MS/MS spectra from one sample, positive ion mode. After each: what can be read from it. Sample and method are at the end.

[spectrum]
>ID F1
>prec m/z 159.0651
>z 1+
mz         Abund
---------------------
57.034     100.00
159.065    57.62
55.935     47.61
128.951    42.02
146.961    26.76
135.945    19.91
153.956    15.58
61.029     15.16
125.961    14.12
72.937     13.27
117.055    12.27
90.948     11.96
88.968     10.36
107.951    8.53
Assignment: Best ion formula, uncertain: C7H11O4+. Possibly formed in the source. Eluted at 0.1 min.

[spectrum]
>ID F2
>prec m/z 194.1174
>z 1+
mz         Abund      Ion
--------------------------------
194.118    100.00     precursor
135.044    65.77      C8H7O2+ (loss of C3H9N)
58.066     18.87      C3H8N+
107.049    3.45       C7H7O+ (loss of C4H9NO)
Assignment: [M]+ of C11H16NO2; best candidate, uncertain: (4-carboxyphenyl)methyl-trimethylazanium, C[N+](C)(C)Cc1ccc(C(=O)O)cc1. Eluted at 0.0 min.
Ranked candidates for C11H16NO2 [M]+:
  58% (4-carboxyphenyl)methyl-trimethylazanium, C[N+](C)(C)Cc1ccc(C(=O)O)cc1
  6% (3-carboxyphenyl)methyl-trimethylazanium, C[N+](C)(C)Cc1cccc(C(=O)O)c1
  36% none of these

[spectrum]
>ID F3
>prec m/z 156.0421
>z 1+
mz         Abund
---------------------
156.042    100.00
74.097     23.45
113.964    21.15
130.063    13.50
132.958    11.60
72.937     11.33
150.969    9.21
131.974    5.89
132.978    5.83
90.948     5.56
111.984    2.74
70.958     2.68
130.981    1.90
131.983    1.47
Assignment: Reads as inorganic or metal-containing ion. A better scan would help confirm this. Eluted at 0.6 min.

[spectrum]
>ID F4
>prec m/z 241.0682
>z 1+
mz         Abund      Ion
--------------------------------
181.047    100.00     C7H10NaO4+ (loss of C2H4O2)
241.068    70.31      precursor
159.065    36.72      C7H11O4+ (loss of C2H3NaO2)
57.034     2.67
182.051    2.47
160.069    2.09
Assignment: [M+Na]+ of C9H14O6; best candidate, uncertain: triacetin, CC(=O)OCC(COC(C)=O)OC(C)=O. Eluted at 2.6 min.
Ranked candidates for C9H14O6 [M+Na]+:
  69% triacetin, CC(=O)OCC(COC(C)=O)OC(C)=O
  31% none of these

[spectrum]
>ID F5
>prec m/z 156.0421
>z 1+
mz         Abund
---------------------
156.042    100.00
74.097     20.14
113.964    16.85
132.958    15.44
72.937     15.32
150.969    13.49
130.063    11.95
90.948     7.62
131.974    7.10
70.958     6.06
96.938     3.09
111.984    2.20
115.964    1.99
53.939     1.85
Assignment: Reads as inorganic or metal-containing ion. A better scan would help confirm this. Eluted at 0.0 min.

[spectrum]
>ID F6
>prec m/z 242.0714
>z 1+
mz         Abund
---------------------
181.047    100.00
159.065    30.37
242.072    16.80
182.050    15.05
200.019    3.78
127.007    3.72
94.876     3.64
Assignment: [M+Na]+ of C9H14O6; best candidate, uncertain: triacetin, CC(=O)OCC(COC(C)=O)OC(C)=O. The selected precursor is its M+1 isotope peak. Eluted at 0.6 min.

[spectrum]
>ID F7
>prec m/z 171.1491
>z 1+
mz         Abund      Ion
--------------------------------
171.149    100.00     precursor
89.071     93.90      C3H9N2O+ (loss of C6H10)
72.045     79.93      C3H6NO+ (loss of C6H13N)
83.086     21.23      C6H11+ (loss of C3H8N2O)
148.977    10.52
130.966    8.75
55.055     5.65       C4H7+
89.940     2.79
92.049     2.29
125.961    2.28
107.950    2.25
Assignment: C9H19N2O+; most likely C9H18N2O as [M+H]+. No structure assigned. Eluted at 1.7 min.
Ranked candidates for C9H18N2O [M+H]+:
  28% 3-Cyclohexyl-1,1-dimethylurea, CN(C)C(=O)NC1CCCCC1
  72% none of these

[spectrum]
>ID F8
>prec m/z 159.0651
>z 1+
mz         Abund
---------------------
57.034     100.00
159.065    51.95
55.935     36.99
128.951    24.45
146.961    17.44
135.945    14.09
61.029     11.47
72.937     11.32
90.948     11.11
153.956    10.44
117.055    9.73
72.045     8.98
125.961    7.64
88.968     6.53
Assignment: Best ion formula, uncertain: C7H11O4+. Possibly formed in the source. Eluted at 1.6 min.

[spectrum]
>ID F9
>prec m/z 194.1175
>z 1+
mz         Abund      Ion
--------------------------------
194.118    100.00     precursor
135.044    71.68      C8H7O2+ (loss of C3H9N)
58.066     20.18      C3H8N+
107.049    3.12       C7H7O+ (loss of C4H9NO)
Assignment: [M]+ of C11H16NO2; best candidate, uncertain: (4-carboxyphenyl)methyl-trimethylazanium, C[N+](C)(C)Cc1ccc(C(=O)O)cc1. Eluted at 0.5 min.
Ranked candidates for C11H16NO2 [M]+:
  58% (4-carboxyphenyl)methyl-trimethylazanium, C[N+](C)(C)Cc1ccc(C(=O)O)cc1
  6% (3-carboxyphenyl)methyl-trimethylazanium, C[N+](C)(C)Cc1cccc(C(=O)O)c1
  36% none of these

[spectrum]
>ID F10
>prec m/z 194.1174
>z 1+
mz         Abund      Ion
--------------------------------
194.118    100.00     precursor
135.044    67.68      C8H7O2+ (loss of C3H9N)
58.066     19.45      C3H8N+
107.049    3.56       C7H7O+ (loss of C4H9NO)
136.048    1.82
Assignment: [M]+ of C11H16NO2; best candidate, uncertain: (4-carboxyphenyl)methyl-trimethylazanium, C[N+](C)(C)Cc1ccc(C(=O)O)cc1. Eluted at 1.1 min.
Ranked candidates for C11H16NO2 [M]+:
  58% (4-carboxyphenyl)methyl-trimethylazanium, C[N+](C)(C)Cc1ccc(C(=O)O)cc1
  6% (3-carboxyphenyl)methyl-trimethylazanium, C[N+](C)(C)Cc1cccc(C(=O)O)c1
  36% none of these

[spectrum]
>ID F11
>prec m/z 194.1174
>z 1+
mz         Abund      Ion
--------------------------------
194.118    100.00     precursor
135.044    69.48      C8H7O2+ (loss of C3H9N)
58.066     18.54      C3H8N+
107.049    3.53       C7H7O+ (loss of C4H9NO)
136.047    1.58
Assignment: [M]+ of C11H16NO2; best candidate, uncertain: (4-carboxyphenyl)methyl-trimethylazanium, C[N+](C)(C)Cc1ccc(C(=O)O)cc1. Eluted at 2.1 min.
Ranked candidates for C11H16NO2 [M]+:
  58% (4-carboxyphenyl)methyl-trimethylazanium, C[N+](C)(C)Cc1ccc(C(=O)O)cc1
  6% (3-carboxyphenyl)methyl-trimethylazanium, C[N+](C)(C)Cc1cccc(C(=O)O)c1
  36% none of these

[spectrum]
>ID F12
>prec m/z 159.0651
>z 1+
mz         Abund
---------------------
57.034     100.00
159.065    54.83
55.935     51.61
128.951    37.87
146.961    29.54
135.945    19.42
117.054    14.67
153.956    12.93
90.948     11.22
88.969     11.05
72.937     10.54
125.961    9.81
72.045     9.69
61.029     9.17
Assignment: Best ion formula, uncertain: C7H11O4+. Eluted at 0.6 min.

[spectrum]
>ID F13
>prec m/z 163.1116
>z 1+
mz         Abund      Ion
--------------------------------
121.065    100.00     C8H9O+ (loss of C3H6)
163.112    47.07      precursor
105.034    6.98       C7H5O+ (loss of C4H10)
91.054     5.96       C7H7+ (loss of C4H8O)
84.960     5.05
149.134    4.75
Assignment: C11H15O+; most likely C11H14O as [M+H]+. No structure assigned. Eluted at 0.2 min.
Ranked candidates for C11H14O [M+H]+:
  28% CC(C)c1ccc(CC=O)cc1
  5% 3,8-dimethyl-3,4-dihydro-2H-chromene, Cc1cccc2c1OCC(C)C2
  4% 4'-Isopropylacetophenone, CC(=O)c1ccc(C(C)C)cc1
  63% none of these

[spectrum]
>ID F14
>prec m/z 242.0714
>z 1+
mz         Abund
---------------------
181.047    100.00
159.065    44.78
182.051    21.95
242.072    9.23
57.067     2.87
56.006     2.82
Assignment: [M+Na]+ of C9H14O6, probably triacetin, CC(=O)OCC(COC(C)=O)OC(C)=O. The selected precursor is its M+1 isotope peak. Eluted at 1.1 min.

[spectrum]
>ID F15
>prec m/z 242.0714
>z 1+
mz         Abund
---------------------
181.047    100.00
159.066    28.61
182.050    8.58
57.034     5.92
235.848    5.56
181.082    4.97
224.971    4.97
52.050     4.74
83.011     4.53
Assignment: [M+Na]+ of C9H14O6, probably triacetin, CC(=O)OCC(COC(C)=O)OC(C)=O. The selected precursor is its M+1 isotope peak. Eluted at 0.1 min.

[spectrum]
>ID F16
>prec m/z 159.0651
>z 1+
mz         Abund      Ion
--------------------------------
57.034     100.00     C3H5O+
159.065    52.64      precursor
55.935     32.64
128.951    28.12
146.961    22.81
135.946    18.13
153.956    13.07
117.055    12.44      C5H9O3+ (loss of C2H2O)
61.029     10.73      C2H5O2+ (loss of C5H6O2)
72.937     9.70
90.947     9.61
72.045     9.40
125.961    8.49
88.968     6.74
Assignment: Best ion formula, uncertain: C7H11O4+. Possibly formed in the source. Eluted at 1.1 min.

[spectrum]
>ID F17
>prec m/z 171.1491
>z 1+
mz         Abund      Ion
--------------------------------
89.071     100.00     C3H9N2O+ (loss of C6H10)
171.149    92.92      precursor
72.045     75.15      C3H6NO+ (loss of C6H13N)
83.086     16.87      C6H11+ (loss of C3H8N2O)
148.977    16.83
130.967    8.70
55.055     8.47       C4H7+
125.961    2.62
92.049     2.60
89.940     2.47
Assignment: C9H19N2O+; most likely C9H18N2O as [M+H]+. No structure assigned. Eluted at 2.2 min.
Ranked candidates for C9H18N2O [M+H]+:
  28% 3-Cyclohexyl-1,1-dimethylurea, CN(C)C(=O)NC1CCCCC1
  72% none of these

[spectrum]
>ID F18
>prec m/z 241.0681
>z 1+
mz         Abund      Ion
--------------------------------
181.047    100.00     C7H10NaO4+ (loss of C2H4O2)
241.068    69.92      precursor
159.065    33.50      C7H11O4+ (loss of C2H3NaO2)
57.034     3.09
182.050    2.69
83.011     2.30
Assignment: [M+Na]+ of C9H14O6; best candidate, uncertain: triacetin, CC(=O)OCC(COC(C)=O)OC(C)=O. Eluted at 1.6 min.
Ranked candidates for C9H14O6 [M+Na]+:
  69% triacetin, CC(=O)OCC(COC(C)=O)OC(C)=O
  31% none of these

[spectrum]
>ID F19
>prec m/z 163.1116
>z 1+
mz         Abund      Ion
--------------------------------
121.065    100.00     C8H9O+ (loss of C3H6)
139.982    56.35
163.112    41.70      precursor
116.966    24.85
105.034    9.20       C7H5O+ (loss of C4H10)
90.948     8.11
80.945     7.94
107.086    7.28       C8H11+ (loss of C3H4O)
55.935     5.30
84.960     5.24
107.985    5.02
93.070     4.79       C7H9+ (loss of C4H6O)
141.837    4.28
61.009     3.83
Assignment: C11H15O+; most likely C11H14O as [M+H]+. No structure assigned. Eluted at 1.3 min.
Ranked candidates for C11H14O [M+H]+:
  44% 4'-Isopropylacetophenone, CC(=O)c1ccc(C(C)C)cc1
  56% none of these

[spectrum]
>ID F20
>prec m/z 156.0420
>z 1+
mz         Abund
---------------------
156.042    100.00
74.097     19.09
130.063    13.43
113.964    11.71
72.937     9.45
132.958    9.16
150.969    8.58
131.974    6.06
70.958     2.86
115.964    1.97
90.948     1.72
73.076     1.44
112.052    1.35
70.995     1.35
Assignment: Reads as inorganic or metal-containing ion. A better scan would help confirm this. Eluted at 1.1 min.

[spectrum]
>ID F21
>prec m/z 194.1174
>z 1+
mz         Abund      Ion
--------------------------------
194.118    100.00     precursor
135.044    71.24      C8H7O2+ (loss of C3H9N)
58.066     20.18      C3H8N+
107.049    3.85       C7H7O+ (loss of C4H9NO)
Assignment: [M]+ of C11H16NO2; best candidate, uncertain: (4-carboxyphenyl)methyl-trimethylazanium, C[N+](C)(C)Cc1ccc(C(=O)O)cc1. Eluted at 2.6 min.
Ranked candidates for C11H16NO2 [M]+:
  58% (4-carboxyphenyl)methyl-trimethylazanium, C[N+](C)(C)Cc1ccc(C(=O)O)cc1
  6% (3-carboxyphenyl)methyl-trimethylazanium, C[N+](C)(C)Cc1cccc(C(=O)O)c1
  36% none of these

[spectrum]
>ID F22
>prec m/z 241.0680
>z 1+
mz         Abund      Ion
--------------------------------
181.047    100.00     C7H10NaO4+ (loss of C2H4O2)
241.068    61.82      precursor
159.065    38.13      C7H11O4+ (loss of C2H3NaO2)
182.051    2.28
57.034     2.11
Assignment: [M+Na]+ of C9H14O6; best candidate, uncertain: triacetin, CC(=O)OCC(COC(C)=O)OC(C)=O. Eluted at 2.1 min.
Ranked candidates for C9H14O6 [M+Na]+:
  69% triacetin, CC(=O)OCC(COC(C)=O)OC(C)=O
  31% none of these

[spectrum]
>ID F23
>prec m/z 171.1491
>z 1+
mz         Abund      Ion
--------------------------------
89.071     100.00     C3H9N2O+ (loss of C6H10)
171.149    98.88      precursor
72.045     70.61      C3H6NO+ (loss of C6H13N)
148.977    28.88
83.086     17.93      C6H11+ (loss of C3H8N2O)
130.966    14.06
55.055     7.61       C4H7+
89.940     6.60
125.961    5.97
93.057     2.95
107.951    2.78
Assignment: [M+H]+ of C9H18N2O; best candidate, uncertain: 3-Cyclohexyl-1,1-dimethylurea, CN(C)C(=O)NC1CCCCC1. Eluted at 0.0 min.
Ranked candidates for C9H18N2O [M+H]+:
  57% 3-Cyclohexyl-1,1-dimethylurea, CN(C)C(=O)NC1CCCCC1
  43% none of these

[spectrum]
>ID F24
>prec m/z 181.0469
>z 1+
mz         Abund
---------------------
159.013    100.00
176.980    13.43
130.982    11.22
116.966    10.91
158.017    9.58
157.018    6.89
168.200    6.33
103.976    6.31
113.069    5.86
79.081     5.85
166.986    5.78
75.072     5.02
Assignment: Ion formula C5H13N2OS2+; adduct and structure open. Possibly formed in the source. Some main peaks are unassigned, so the spectrum may be mixed. Eluted at 0.3 min.

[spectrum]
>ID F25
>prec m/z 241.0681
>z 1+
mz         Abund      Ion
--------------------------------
181.047    100.00     C7H10NaO4+ (loss of C2H4O2)
241.068    62.01      precursor
159.065    31.57      C7H11O4+ (loss of C2H3NaO2)
83.010     2.63
117.054    2.09
Assignment: [M+Na]+ of C9H14O6; best candidate, uncertain: triacetin, CC(=O)OCC(COC(C)=O)OC(C)=O. Eluted at 1.1 min.
Ranked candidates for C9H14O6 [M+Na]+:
  69% triacetin, CC(=O)OCC(COC(C)=O)OC(C)=O
  31% none of these

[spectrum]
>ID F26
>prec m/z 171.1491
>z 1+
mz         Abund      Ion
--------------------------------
171.149    100.00     precursor
89.071     92.68      C3H9N2O+ (loss of C6H10)
72.045     73.39      C3H6NO+ (loss of C6H13N)
83.086     19.64      C6H11+ (loss of C3H8N2O)
148.977    15.37
130.966    6.89
55.055     6.19       C4H7+
107.950    2.35
Assignment: C9H19N2O+; most likely C9H18N2O as [M+H]+. No structure assigned. Eluted at 0.6 min.
Ranked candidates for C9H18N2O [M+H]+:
  28% 3-Cyclohexyl-1,1-dimethylurea, CN(C)C(=O)NC1CCCCC1
  72% none of these

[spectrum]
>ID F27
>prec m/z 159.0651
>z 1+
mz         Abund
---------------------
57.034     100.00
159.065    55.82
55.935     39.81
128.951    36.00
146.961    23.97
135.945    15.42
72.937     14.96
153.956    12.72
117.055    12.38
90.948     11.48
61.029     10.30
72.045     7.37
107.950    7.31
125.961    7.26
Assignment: Best ion formula, uncertain: C7H11O4+. Possibly formed in the source. Eluted at 2.1 min.

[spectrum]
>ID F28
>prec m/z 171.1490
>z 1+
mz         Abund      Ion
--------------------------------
171.149    100.00     precursor
89.071     92.19      C3H9N2O+ (loss of C6H10)
72.045     71.83      C3H6NO+ (loss of C6H13N)
83.086     16.54      C6H11+ (loss of C3H8N2O)
148.977    12.04
55.055     5.89       C4H7+
130.966    5.75
89.940     2.70
107.950    2.64
125.961    2.42
92.049     2.31
Assignment: C9H19N2O+; most likely C9H18N2O as [M+H]+. No structure assigned. Eluted at 1.1 min.
Ranked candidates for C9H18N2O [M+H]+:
  28% 3-Cyclohexyl-1,1-dimethylurea, CN(C)C(=O)NC1CCCCC1
  72% none of these

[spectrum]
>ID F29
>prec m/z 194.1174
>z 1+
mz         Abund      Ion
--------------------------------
194.118    100.00     precursor
135.044    73.14      C8H7O2+ (loss of C3H9N)
58.066     22.31      C3H8N+
107.049    3.90       C7H7O+ (loss of C4H9NO)
136.048    2.66
Assignment: [M]+ of C11H16NO2; best candidate, uncertain: (4-carboxyphenyl)methyl-trimethylazanium, C[N+](C)(C)Cc1ccc(C(=O)O)cc1. Eluted at 1.6 min.
Ranked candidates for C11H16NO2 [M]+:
  58% (4-carboxyphenyl)methyl-trimethylazanium, C[N+](C)(C)Cc1ccc(C(=O)O)cc1
  6% (3-carboxyphenyl)methyl-trimethylazanium, C[N+](C)(C)Cc1cccc(C(=O)O)c1
  36% none of these

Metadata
Instrument: Q Exactive
This injection: run type: blank; method: reverse phase C18, positive ESI, Q Exactive
Project: ABX 3D Mouse Plates 1-16
Repository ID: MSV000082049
